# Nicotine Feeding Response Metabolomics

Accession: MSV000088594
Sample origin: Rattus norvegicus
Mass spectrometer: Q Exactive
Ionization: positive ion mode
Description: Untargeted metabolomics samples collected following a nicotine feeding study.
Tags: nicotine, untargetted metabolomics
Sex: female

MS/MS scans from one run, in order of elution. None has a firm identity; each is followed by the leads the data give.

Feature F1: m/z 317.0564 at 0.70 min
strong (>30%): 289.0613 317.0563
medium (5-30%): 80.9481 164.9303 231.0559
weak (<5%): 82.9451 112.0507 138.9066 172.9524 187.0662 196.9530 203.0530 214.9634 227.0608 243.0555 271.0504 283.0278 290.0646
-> Precursor loses CO to 289.0613, C3H2O3 to 231.0559.

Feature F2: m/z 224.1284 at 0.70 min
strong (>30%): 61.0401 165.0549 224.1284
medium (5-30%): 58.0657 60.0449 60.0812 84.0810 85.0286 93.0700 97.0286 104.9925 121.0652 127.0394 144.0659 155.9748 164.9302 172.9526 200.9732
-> Ion formula probably C12H18NO3+.
Fragment ions: 224.1284 = precursor; 165.0549 = C9H9O3+ loss of C3H9N; 144.0659 = C6H10NO3+ loss of C6H8; 127.0394 = C6H7O3+ loss of C6H11N; 121.0652 = C8H9O+; 97.0286 = C5H5O2+; 93.0700 = C7H9+; 85.0286 = C4H5O2+; 84.0810 = C5H10N+; 60.0812 = C3H10N+; 60.0449 = C2H6NO+; 58.0657 = C3H8N+

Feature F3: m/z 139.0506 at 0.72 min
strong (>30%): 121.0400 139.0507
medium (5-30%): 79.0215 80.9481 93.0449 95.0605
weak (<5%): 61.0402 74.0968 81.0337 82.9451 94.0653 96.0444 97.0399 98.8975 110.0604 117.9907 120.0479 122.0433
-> Likely Urocanic acid, O=C(O)C=Cc1cnc[nH]1 (C6H6N2O2, [M+H]+).
Structure candidates for C6H6N2O2 [M+H]+, most likely first: Urocanic acid, O=C(O)C=Cc1cnc[nH]1 (0.84); something else (0.16)
Fragment ions: 139.0507 = precursor; 121.0400 = C6H5N2O+ loss of H2O; 95.0605 = C5H7N2+ loss of CO2; 93.0449 = C5H5N2+ loss of CH2O2; 81.0337 = C5H5O+ loss of CH2N2O

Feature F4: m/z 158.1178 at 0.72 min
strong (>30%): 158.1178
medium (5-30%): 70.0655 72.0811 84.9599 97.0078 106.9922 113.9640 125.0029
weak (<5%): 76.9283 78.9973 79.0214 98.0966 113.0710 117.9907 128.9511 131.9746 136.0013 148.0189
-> Ion formula probably C8H16NO2+.

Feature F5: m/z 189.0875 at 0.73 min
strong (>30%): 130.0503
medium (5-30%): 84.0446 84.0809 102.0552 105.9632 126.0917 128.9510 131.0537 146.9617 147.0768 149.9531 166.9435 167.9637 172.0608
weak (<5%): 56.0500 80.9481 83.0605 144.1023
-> C7H13N2O4+; most likely C7H12N2O4 as [M+H]+. No structure assigned.
Structure candidates for C7H12N2O4 [M+H]+, most likely first: Aceglutamide, CC(=O)NC(CCC(N)=O)C(=O)O (0.28); something else (0.72)
Fragment ions: 172.0608 = C7H10NO4+ loss of NH3; 147.0768 = C5H11N2O3+ loss of C2H2O; 130.0503 = C5H8NO3+ loss of C2H5NO; 102.0552 = C4H8NO2+ loss of C3H5NO2; 84.0809 = C5H10N+; 84.0446 = C4H6NO+

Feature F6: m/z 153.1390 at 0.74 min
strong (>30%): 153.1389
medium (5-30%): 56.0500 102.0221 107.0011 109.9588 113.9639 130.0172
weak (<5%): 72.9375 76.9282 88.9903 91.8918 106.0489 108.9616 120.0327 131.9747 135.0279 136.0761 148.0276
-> Ion formula probably C9H17N2+. This ion alone may not settle the call.

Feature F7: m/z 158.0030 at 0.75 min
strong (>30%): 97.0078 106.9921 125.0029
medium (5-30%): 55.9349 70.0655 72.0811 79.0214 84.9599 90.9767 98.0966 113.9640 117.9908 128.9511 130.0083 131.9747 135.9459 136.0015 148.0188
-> Not annotated.

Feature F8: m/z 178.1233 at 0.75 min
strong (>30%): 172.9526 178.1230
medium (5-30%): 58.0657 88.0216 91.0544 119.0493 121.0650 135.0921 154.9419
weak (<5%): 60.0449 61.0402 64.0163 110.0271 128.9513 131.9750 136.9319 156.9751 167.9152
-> Ion formula probably C11H16NO+. Some main peaks are unassigned, so the spectrum may be mixed.

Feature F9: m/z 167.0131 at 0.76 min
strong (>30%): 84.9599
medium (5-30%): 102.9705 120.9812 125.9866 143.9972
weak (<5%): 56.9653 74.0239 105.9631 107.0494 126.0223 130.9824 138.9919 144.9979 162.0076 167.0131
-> Reads as inorganic or metal-containing ion.

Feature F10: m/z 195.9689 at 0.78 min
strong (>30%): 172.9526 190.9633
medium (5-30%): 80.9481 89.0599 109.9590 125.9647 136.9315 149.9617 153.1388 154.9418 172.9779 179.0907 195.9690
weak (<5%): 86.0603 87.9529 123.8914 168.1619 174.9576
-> Reads as inorganic or metal-containing ion.

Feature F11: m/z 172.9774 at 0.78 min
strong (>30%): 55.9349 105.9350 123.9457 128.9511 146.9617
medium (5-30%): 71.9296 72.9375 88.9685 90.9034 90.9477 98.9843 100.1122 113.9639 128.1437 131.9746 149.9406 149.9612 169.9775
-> Reads as inorganic or metal-containing ion.

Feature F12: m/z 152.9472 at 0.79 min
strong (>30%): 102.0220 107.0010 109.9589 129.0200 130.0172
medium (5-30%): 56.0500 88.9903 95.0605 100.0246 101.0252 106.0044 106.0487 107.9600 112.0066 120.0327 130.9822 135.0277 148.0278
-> No annotation.

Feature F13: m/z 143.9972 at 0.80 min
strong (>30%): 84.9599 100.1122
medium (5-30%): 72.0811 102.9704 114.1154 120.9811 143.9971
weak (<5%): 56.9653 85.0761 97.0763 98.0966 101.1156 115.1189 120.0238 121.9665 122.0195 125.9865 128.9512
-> Unassigned.

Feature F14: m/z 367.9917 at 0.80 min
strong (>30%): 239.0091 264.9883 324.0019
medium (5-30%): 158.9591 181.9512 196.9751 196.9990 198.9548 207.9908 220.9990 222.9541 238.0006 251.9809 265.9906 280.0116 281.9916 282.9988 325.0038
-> Reads as metal adduct ion.

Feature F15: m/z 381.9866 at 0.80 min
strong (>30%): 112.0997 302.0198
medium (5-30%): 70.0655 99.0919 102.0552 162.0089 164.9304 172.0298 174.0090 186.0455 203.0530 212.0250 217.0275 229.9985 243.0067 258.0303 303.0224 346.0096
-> Reads as iron adduct ion (FeC13H12NO9+).

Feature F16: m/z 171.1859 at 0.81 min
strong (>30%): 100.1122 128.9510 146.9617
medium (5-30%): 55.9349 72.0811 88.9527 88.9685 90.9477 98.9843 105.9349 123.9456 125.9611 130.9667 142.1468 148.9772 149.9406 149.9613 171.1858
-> C10H23N2+; most likely C10H22N2 as [M+H]+. No structure assigned. Some main peaks are unassigned, so the spectrum may be mixed.

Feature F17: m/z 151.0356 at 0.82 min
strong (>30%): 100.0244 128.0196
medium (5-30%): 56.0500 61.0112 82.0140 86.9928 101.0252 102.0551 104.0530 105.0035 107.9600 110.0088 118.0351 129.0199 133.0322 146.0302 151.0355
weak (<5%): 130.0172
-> Reads as magnesium adduct ion (MgC5H7N2O2+). This scan alone may not settle the call.

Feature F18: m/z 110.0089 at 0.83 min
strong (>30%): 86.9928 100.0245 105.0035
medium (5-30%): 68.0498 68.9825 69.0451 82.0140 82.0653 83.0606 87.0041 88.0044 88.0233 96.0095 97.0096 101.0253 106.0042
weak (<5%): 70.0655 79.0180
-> Reads as magnesium adduct ion (MgC3H4NO2+).

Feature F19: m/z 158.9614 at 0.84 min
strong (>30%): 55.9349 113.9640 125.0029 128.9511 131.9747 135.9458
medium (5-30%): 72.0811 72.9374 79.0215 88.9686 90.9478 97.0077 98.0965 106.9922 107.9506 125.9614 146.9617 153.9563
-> Reads as inorganic or metal-containing ion.

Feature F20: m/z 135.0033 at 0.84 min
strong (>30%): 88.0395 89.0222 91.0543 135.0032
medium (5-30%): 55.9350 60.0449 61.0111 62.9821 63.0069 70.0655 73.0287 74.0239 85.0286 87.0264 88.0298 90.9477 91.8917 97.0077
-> Unassigned.

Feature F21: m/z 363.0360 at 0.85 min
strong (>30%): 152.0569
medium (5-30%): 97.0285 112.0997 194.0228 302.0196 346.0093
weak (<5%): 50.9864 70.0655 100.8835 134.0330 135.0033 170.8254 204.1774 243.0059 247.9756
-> Precursor loses NH3 to 346.0093. Small ions: 97.0285 C5H5O2+.

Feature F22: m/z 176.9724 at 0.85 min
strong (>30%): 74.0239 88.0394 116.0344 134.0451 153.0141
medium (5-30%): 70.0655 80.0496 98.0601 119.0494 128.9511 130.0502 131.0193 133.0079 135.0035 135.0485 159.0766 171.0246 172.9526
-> Reads as inorganic or metal-containing ion. This scan alone may not settle the call.

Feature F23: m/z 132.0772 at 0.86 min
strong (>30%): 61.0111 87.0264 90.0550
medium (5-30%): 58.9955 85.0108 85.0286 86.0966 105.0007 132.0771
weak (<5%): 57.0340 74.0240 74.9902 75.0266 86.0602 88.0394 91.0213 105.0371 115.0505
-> The ion is C4H10N3O2+. Some main peaks are unassigned, so the spectrum may be mixed.

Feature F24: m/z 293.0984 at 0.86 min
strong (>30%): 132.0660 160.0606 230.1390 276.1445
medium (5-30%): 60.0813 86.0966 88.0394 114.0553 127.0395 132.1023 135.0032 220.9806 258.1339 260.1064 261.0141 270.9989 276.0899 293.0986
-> Likely EDTA, O=C(O)CN(CCN(CC(=O)O)CC(=O)O)CC(=O)O (C10H16N2O8, [M+H]+).
Structure candidates for C10H16N2O8 [M+H]+, most likely first: EDTA, O=C(O)CN(CCN(CC(=O)O)CC(=O)O)CC(=O)O (0.80); something else (0.20)
Fragment ions: 293.0986 = precursor; 160.0606 = C6H10NO4+; 135.0032 = C2H3N2O5+; 132.1023 = C6H14NO2+; 132.0660 = C5H10NO3+; 127.0395 = C6H7O3+; 114.0553 = C5H8NO2+; 88.0394 = C3H6NO2+; 86.0966 = C5H12N+; 60.0813 = C3H10N+

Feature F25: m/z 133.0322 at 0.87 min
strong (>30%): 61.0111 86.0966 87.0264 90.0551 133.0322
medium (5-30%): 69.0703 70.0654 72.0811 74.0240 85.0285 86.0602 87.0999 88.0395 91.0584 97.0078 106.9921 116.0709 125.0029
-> Precursor loses CH2O2 to 87.0264. Small ions: 85.0285 C4H5O2+, 69.0703 C5H9+.
